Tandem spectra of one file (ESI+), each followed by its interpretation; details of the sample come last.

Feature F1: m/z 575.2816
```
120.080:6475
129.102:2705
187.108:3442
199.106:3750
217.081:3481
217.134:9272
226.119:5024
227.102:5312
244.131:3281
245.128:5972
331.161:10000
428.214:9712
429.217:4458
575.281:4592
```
[M+H]+ of C27H38N6O8; probably NC(=O)CCC(NC(=O)C1CCCN1C(=O)C1CCCN1C(=O)C(N)Cc1ccccc1)C(=O)NC(CO)C(=O)O or a near isomer. Class: Polypeptides. Eluted at 2.1 min.
Peak assignments: m/z 575.281 C27H39N6O8+ precursor; m/z 331.161 C13H23N4O6+; m/z 245.128 C14H17N2O2+; m/z 226.119 C10H16N3O3+; m/z 217.134 C13H17N2O+; m/z 187.108 C8H15N2O3+; m/z 129.102 C6H13N2O+; m/z 120.080 C8H10N+
Candidates for C27H38N6O8 [M+H]+, with the chance of each: NC(=O)CCC(NC(=O)C1CCCN1C(=O)C1CCCN1C(=O)C(N)Cc1ccccc1)C(=O)NC(CO)C(=O)O, p=0.73; something else, p=0.27

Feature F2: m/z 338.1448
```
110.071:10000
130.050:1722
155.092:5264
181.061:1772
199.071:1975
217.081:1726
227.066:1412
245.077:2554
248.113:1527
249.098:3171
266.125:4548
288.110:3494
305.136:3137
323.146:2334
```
No confident match or formula. Eluted at 2.0 min.

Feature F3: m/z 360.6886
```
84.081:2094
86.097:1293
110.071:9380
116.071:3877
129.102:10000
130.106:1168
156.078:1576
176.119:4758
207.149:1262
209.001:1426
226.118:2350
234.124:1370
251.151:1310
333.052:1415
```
Low-mass fragments fit 116.071 C5H10NO2+, 86.097 C5H12N+, 84.081 C5H10N+. Eluted at 2.3 min.

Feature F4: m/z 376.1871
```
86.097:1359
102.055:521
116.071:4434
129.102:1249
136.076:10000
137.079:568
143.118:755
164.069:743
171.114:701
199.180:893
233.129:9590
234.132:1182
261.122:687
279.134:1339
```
[M+H]+ of C19H25N3O5; a weak lead is Pro-Tyr-Pro, O=C(NC(Cc1ccc(O)cc1)C(=O)N1CCCC1C(=O)O)C1CCCN1 or something close to it. Eluted at 1.9 min.
Peak assignments: m/z 279.134 C14H19N2O4+ (C5H7NO lost); m/z 261.122 C14H17N2O3+ (C5H9NO2 lost); m/z 233.129 C13H17N2O2+ (C6H9NO3 lost); m/z 171.114 C8H15N2O2+; m/z 164.069 C9H10NO2+; m/z 143.118 C7H15N2O+; m/z 136.076 C8H10NO+; m/z 129.102 C6H13N2O+; m/z 116.071 C5H10NO2+; m/z 102.055 C4H8NO2+; m/z 86.097 C5H12N+
Candidates for C19H25N3O5 [M+H]+, with the chance of each: Pro-Tyr-Pro, O=C(NC(Cc1ccc(O)cc1)C(=O)N1CCCC1C(=O)O)C1CCCN1, p=0.61; Tyr-Pro-Pro, NC(Cc1ccc(O)cc1)C(=O)N1CCCC1C(=O)N1CCCC1C(=O)O, p=0.08; something else, p=0.31

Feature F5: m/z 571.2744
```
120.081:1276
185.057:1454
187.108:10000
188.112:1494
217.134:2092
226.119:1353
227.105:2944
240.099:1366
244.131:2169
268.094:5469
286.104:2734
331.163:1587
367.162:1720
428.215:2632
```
C24H39N6O10+; most likely C24H38N6O10 as [M+H]+. No structure assigned. This scan alone may not settle the call. Eluted at 2.4 min.
Peak assignments: m/z 268.094 C11H14N3O5+; m/z 240.099 C10H14N3O4+; m/z 226.119 C10H16N3O3+; m/z 217.134 C13H17N2O+; m/z 187.108 C8H15N2O3+; m/z 120.081 C8H10N+

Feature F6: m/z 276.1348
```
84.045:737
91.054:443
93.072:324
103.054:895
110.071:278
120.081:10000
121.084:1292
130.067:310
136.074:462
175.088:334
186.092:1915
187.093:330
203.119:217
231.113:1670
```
[M+H]+ of C14H17N3O3; a weak lead is Cyclo(S-Phe-S-Gln), NC(=O)CCC1NC(=O)C(Cc2ccccc2)NC1=O or something close to it. Eluted at 1.9 min.
Peak assignments: m/z 231.113 C13H15N2O2+ (CH3NO lost); m/z 186.092 C12H12NO+ (C2H6N2O2 lost); m/z 136.074 C8H10NO+ (C6H8N2O2 lost); m/z 120.081 C8H10N+ (C6H8N2O3 lost); m/z 103.054 C8H7+ (C6H11N3O3 lost); m/z 91.054 C7H7+ (C7H11N3O3 lost); m/z 84.045 C4H6NO+ (C10H12N2O2 lost)
Candidates for C14H17N3O3 [M+H]+, with the chance of each: Cyclo(S-Phe-S-Gln), NC(=O)CCC1NC(=O)C(Cc2ccccc2)NC1=O, p=0.66; something else, p=0.34

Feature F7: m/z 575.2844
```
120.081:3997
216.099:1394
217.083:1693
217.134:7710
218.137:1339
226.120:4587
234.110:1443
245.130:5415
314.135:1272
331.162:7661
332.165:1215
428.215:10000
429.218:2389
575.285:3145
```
[M+H]+ of C27H38N6O8; probably NC(=O)CCC(NC(=O)C1CCCN1C(=O)C1CCCN1C(=O)C(N)Cc1ccccc1)C(=O)NC(CO)C(=O)O or a near isomer. Class: Polypeptides. Eluted at 2.5 min.
Peak assignments: m/z 575.285 C27H39N6O8+ precursor; m/z 234.110 C8H16N3O5+; m/z 226.120 C10H16N3O3+; m/z 217.134 C13H17N2O+; m/z 216.099 C8H14N3O4+; m/z 120.081 C8H10N+
Candidates for C27H38N6O8 [M+H]+, with the chance of each: NC(=O)CCC(NC(=O)C1CCCN1C(=O)C1CCCN1C(=O)C(N)Cc1ccccc1)C(=O)NC(CO)C(=O)O, p=0.76; something else, p=0.24

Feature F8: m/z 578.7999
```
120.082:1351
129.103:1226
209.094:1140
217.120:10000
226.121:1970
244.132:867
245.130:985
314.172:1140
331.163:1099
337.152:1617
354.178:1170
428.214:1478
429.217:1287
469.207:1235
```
No annotation. Eluted at 2.8 min.

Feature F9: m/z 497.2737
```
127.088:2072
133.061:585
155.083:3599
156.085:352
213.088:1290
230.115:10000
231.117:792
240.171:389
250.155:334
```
[M+H]+ of C22H36N6O7; a weak lead is CCC(C)C(NC(=O)C1CCCN1C(=O)CN)C(=O)N1CCCC1C(=O)NC(CC(N)=O)C(=O)O or something close to it. Class: Polypeptides. Eluted at 2.5 min.
Peak assignments: m/z 230.115 C9H16N3O4+; m/z 155.083 C7H11N2O2+; m/z 133.061 C4H9N2O3+; m/z 127.088 C6H11N2O+
Candidates for C22H36N6O7 [M+H]+, with the chance of each: CCC(C)C(NC(=O)C1CCCN1C(=O)CN)C(=O)N1CCCC1C(=O)NC(CC(N)=O)C(=O)O, p=0.30; CC(C)CC(NC(=O)C1CCCN1C(=O)CN)C(=O)N1CCCC1C(=O)NC(CC(N)=O)C(=O)O (in silico), p=0.10; something else, p=0.60

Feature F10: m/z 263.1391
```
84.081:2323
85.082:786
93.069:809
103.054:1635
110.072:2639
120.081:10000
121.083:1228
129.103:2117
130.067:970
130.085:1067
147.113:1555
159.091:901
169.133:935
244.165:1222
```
C14H19N2O3+; most likely C14H18N2O3 as [M+H]+. No structure assigned. Class: Carboxylic acids and derivatives. Eluted at 2.1 min.
Peak assignments: m/z 159.091 C10H11N2+ (C4H8O3 lost); m/z 147.113 C6H15N2O2+ (C8H4O lost); m/z 130.085 C6H12NO2+ (C8H7NO lost); m/z 130.067 C9H8N+ (C5H11NO3 lost); m/z 129.103 C6H13N2O+ (C8H6O2 lost); m/z 120.081 C8H10N+ (C6H9NO3 lost); m/z 103.054 C8H7+ (C6H12N2O3 lost); m/z 93.069 C7H9+ (C7H10N2O3 lost); m/z 84.081 C5H10N+ (C9H9NO3 lost)

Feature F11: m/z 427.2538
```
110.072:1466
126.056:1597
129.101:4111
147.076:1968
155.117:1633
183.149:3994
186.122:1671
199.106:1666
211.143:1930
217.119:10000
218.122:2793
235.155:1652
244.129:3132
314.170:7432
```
C20H35N4O6+; most likely C20H34N4O6 as [M+H]+. No structure assigned. This scan alone may not settle the call. Eluted at 2.1 min.
Peak assignments: m/z 314.170 C14H24N3O5+ (C6H11NO lost); m/z 244.129 C10H18N3O4+ (C10H17NO2 lost); m/z 217.119 C9H17N2O4+; m/z 211.143 C11H19N2O2+; m/z 199.106 C9H15N2O3+; m/z 186.122 C8H16N3O2+; m/z 183.149 C10H19N2O+; m/z 155.117 C8H15N2O+; m/z 147.076 C5H11N2O3+; m/z 129.101 C6H13N2O+; m/z 126.056 C6H8NO2+; m/z 110.072 C5H8N3+

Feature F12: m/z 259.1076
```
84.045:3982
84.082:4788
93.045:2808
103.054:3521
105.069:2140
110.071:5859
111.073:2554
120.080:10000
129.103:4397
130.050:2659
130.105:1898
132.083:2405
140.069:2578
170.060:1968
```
Tentative composition C14H15N2O3+. This ion alone may not settle the call. Eluted at 2.0 min.
Peak assignments: m/z 170.060 C11H8NO+ (C3H7NO2 lost); m/z 140.069 C7H10NO2+ (C7H5NO lost); m/z 130.050 C5H8NO3+ (C9H7N lost); m/z 120.080 C8H10N+ (C6H5NO3 lost); m/z 105.069 C8H9+ (C6H6N2O3 lost); m/z 103.054 C8H7+ (C6H8N2O3 lost); m/z 93.045 C5H5N2+ (C9H10O3 lost); m/z 84.082 C5H10N+ (C9H5NO3 lost); m/z 84.045 C4H6NO+ (C10H9NO2 lost)

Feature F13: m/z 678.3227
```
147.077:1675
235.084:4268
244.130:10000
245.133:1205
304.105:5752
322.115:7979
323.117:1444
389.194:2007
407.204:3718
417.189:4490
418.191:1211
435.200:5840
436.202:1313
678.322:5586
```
Tentative composition C29H44N9O10+. Eluted at 2.3 min.
Peak assignments: m/z 678.322 C29H44N9O10+ precursor; m/z 147.077 C5H11N2O3+

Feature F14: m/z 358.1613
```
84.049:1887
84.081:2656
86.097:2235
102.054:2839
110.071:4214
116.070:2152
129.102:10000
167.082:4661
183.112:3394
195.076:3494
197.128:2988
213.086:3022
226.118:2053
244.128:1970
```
C15H24N3O7+; most likely C15H25N3O8 as [M+H-H2O]+. No structure assigned. This scan alone may not settle the call. Eluted at 2.2 min.
Peak assignments: m/z 244.128 C10H18N3O4+ (C5H6O3 lost); m/z 226.118 C10H16N3O3+ (C5H8O4 lost); m/z 213.086 C9H13N2O4+ (C6H11NO3 lost); m/z 197.128 C10H17N2O2+ (C5H7NO5 lost); m/z 195.076 C9H11N2O3+ (C6H13NO4 lost); m/z 183.112 C9H15N2O2+ (C6H9NO5 lost); m/z 167.082 C8H11N2O2+ (C7H13NO5 lost); m/z 129.102 C6H13N2O+; m/z 116.070 C5H10NO2+; m/z 110.071 C5H8N3+; m/z 102.054 C4H8NO2+; m/z 86.097 C5H12N+; m/z 84.081 C5H10N+

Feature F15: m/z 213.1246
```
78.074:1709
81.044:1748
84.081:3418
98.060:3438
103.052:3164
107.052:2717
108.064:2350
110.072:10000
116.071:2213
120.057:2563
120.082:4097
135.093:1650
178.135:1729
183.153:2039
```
Formula candidates: C10H17N2O3+ (score 0.13, explains 74%). Mass differences fit C5H7NO3 to 84.081. Low-mass fragments fit 116.071 C5H10NO2+, 108.064 C3H10NO3+, 84.081 C5H10N+. Eluted at 2.3 min.

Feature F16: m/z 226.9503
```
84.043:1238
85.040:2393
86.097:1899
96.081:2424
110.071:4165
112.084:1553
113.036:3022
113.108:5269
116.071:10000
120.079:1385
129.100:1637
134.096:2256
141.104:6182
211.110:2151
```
Likely inorganic or metal-containing ion. This scan alone may not settle the call. Eluted at 1.8 min.

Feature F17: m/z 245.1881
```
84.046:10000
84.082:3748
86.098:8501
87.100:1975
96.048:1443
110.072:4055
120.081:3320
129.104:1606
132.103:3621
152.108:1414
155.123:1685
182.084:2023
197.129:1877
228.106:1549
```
C12H25N2O3+; most likely C12H24N2O3 as [M+H]+. No structure assigned. Class: Carboxylic acids and derivatives. This scan alone may not settle the call. Eluted at 2.9 min.
Peak assignments: m/z 197.129 C10H17N2O2+ (C2H8O lost); m/z 152.108 C9H14NO+ (C3H11NO2 lost); m/z 132.103 C6H14NO2+ (C6H11NO lost); m/z 129.104 C6H13N2O+ (C6H12O2 lost); m/z 120.081 C8H10N+ (C4H15NO3 lost); m/z 86.098 C5H12N+ (C7H13NO3 lost); m/z 84.082 C5H10N+ (C7H15NO3 lost); m/z 84.046 C4H6NO+ (C8H19NO2 lost)
Candidates for C12H24N2O3 [M+H]+, with the chance of each: Leucylleucine, CC(C)CC(N)C(=O)NC(CC(C)C)C(=O)O, p=0.15; H-Leu-Ile-OH, CCC(C)C(NC(=O)C(N)CC(C)C)C(=O)O, p=0.03; something else, p=0.82

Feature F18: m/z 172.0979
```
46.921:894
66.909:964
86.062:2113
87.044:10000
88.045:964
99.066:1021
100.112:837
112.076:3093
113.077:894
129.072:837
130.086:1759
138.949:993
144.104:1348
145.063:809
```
Tentative composition C8H14NO3+. Eluted at 1.8 min.
Peak assignments: m/z 130.086 C6H12NO2+ (C2H2O lost); m/z 112.076 C6H10NO+ (C2H4O2 lost); m/z 100.112 C6H14N+ (C2O3 lost); m/z 87.044 C4H7O2+ (C4H7NO lost); m/z 86.062 C4H8NO+ (C4H6O2 lost)

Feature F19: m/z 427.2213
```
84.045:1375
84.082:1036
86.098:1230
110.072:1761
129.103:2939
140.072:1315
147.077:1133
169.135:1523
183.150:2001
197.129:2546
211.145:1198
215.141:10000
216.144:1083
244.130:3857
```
C19H31N4O7+; most likely C19H30N4O7 as [M+H]+. No structure assigned. Eluted at 2.7 min.
Peak assignments: m/z 244.130 C10H18N3O4+ (C9H13NO3 lost); m/z 211.145 C11H19N2O2+; m/z 197.129 C10H17N2O2+; m/z 183.150 C10H19N2O+; m/z 169.135 C9H17N2O+; m/z 147.077 C5H11N2O3+; m/z 140.072 C7H10NO2+; m/z 129.103 C6H13N2O+; m/z 110.072 C5H8N3+; m/z 86.098 C5H12N+; m/z 84.082 C5H10N+; m/z 84.045 C4H6NO+

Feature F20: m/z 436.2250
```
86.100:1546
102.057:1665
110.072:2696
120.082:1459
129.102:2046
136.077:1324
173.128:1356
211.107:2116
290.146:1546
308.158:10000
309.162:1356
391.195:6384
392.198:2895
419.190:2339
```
No confident match or formula. Eluted at 2.0 min.

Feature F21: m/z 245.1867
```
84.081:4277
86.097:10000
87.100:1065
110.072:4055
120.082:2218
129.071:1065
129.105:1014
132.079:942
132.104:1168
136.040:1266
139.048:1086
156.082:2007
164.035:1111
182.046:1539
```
C12H25N2O3+; most likely C12H24N2O3 as [M+H]+. No structure assigned. This scan alone may not settle the call. Eluted at 2.2 min.
Peak assignments: m/z 132.104 C6H14NO2+ (C6H11NO lost); m/z 129.071 C10H9+ (C2H16N2O3 lost); m/z 120.082 C8H10N+ (C4H15NO3 lost); m/z 86.097 C5H12N+ (C7H13NO3 lost); m/z 84.081 C5H10N+ (C7H15NO3 lost)

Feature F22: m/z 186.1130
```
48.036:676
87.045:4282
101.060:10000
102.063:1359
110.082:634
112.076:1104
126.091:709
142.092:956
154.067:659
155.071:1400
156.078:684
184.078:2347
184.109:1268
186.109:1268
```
Tentative composition C9H16NO3+. Eluted at 1.8 min.
Peak assignments: m/z 155.071 C8H11O3+ (CH5N lost); m/z 126.091 C7H12NO+ (C2H4O2 lost); m/z 112.076 C6H10NO+ (C3H6O2 lost); m/z 101.060 C5H9O2+ (C4H7NO lost); m/z 87.045 C4H7O2+ (C5H9NO lost)

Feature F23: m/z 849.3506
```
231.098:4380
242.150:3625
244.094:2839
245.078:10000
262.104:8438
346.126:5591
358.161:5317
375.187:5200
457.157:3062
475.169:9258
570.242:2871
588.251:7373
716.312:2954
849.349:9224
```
Tentative composition C33H53N8O18+. Eluted at 2.4 min.
Peak assignments: m/z 849.349 C33H53N8O18+ precursor; m/z 242.150 C11H20N3O3+

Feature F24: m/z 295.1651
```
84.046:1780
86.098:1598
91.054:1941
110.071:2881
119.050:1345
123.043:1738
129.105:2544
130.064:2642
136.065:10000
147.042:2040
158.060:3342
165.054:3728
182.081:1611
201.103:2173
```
[M+H]+ of C15H22N2O4; probably H-Tyr-Leu-OH, CC(C)CC(NC(=O)C(N)Cc1ccc(O)cc1)C(=O)O or a near isomer. Class: Carboxylic acids and derivatives. This scan alone may not settle the call. Eluted at 2.0 min.
Peak assignments: m/z 201.103 C12H13N2O+ (C3H10O3 lost); m/z 182.081 C9H12NO3+ (C6H11NO lost); m/z 165.054 C9H9O3+ (C6H14N2O lost); m/z 158.060 C10H8NO+ (C5H15NO3 lost); m/z 147.042 C4H7N2O4+ (C11H16 lost); m/z 130.064 C9H8N+ (C6H15NO4 lost); m/z 123.043 C7H7O2+ (C8H16N2O2 lost); m/z 119.050 C8H7O+ (C7H16N2O3 lost); m/z 91.054 C7H7+; m/z 86.098 C5H12N+; m/z 84.046 C4H6NO+

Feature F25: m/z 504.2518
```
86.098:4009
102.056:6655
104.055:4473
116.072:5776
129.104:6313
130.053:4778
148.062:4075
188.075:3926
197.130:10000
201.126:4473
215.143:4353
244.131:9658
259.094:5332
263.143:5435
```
Low-mass fragments fit 116.072 C5H10NO2+, 102.056 C4H8NO2+, 86.098 C5H12N+. Eluted at 2.9 min.

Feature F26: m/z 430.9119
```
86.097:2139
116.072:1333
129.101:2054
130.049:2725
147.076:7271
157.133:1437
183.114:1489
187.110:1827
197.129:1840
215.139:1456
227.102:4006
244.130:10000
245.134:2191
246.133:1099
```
Low-mass fragments fit 116.072 C5H10NO2+, 86.097 C5H12N+. Eluted at 1.8 min.

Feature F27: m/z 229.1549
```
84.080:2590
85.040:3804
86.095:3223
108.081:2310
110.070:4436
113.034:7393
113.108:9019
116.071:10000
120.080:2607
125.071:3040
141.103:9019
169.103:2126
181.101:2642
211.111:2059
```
C11H21N2O3+; most likely C11H20N2O3 as [M+H]+. No structure assigned. This scan alone may not settle the call. Eluted at 1.9 min.
Peak assignments: m/z 141.103 C7H13N2O+ (C4H8O2 lost); m/z 125.071 C6H9N2O+ (C5H12O2 lost); m/z 120.080 C8H10N+ (C3H11NO3 lost); m/z 116.071 C5H10NO2+ (C6H11NO lost); m/z 113.108 C6H13N2+ (C5H8O3 lost); m/z 113.034 C4H5N2O2+ (C7H16O lost); m/z 108.081 C7H10N+ (C4H11NO3 lost); m/z 86.095 C5H12N+ (C6H9NO3 lost); m/z 85.040 C3H5N2O+ (C8H16O2 lost); m/z 84.080 C5H10N+ (C6H11NO3 lost)

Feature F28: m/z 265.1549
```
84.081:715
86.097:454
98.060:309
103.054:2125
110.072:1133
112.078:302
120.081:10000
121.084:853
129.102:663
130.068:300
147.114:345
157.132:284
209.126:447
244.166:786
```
[M+H]+ of C14H20N2O3; probably Phenylalanylvaline, CC(C)C(NC(=O)C(N)Cc1ccccc1)C(=O)O or a near isomer. Class: Carboxylic acids and derivatives. Eluted at 2.1 min.
Peak assignments: m/z 129.102 C6H13N2O+ (C8H8O2 lost); m/z 120.081 C8H10N+ (C6H11NO3 lost); m/z 103.054 C8H7+ (C6H14N2O3 lost); m/z 86.097 C5H12N+ (C9H9NO3 lost); m/z 84.081 C5H10N+ (C9H11NO3 lost)
Candidates for C14H20N2O3 [M+H]+, with the chance of each: Phenylalanylvaline, CC(C)C(NC(=O)C(N)Cc1ccccc1)C(=O)O, p=0.88; something else, p=0.12

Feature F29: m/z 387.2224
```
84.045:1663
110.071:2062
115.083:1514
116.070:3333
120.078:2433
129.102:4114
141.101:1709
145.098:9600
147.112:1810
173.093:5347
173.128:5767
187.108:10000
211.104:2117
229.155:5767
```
C17H31N4O6+; most likely C17H30N4O6 as [M+H]+. No structure assigned. This scan alone may not settle the call. Eluted at 2.1 min.
Peak assignments: m/z 229.155 C11H21N2O3+ (C6H10N2O3 lost); m/z 211.104 C5H15N4O5+ (C12H16O lost); m/z 187.108 C8H15N2O3+; m/z 173.128 C8H17N2O2+; m/z 173.093 C7H13N2O3+; m/z 147.112 C6H15N2O2+; m/z 145.098 C6H13N2O2+; m/z 141.101 C7H13N2O+; m/z 129.102 C6H13N2O+; m/z 120.078 C3H10N3O2+; m/z 116.070 C5H10NO2+; m/z 110.071 C5H8N3+; m/z 84.045 C4H6NO+

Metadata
Source given for the study: environmental samples
Acquired on: maXis
Preparation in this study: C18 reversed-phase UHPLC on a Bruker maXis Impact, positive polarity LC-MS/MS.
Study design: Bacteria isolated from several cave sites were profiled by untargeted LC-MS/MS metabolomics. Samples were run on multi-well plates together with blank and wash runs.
Material: bacterial isolate
Setting: cave
Study: Cave Bacteria Metabolic Profiling
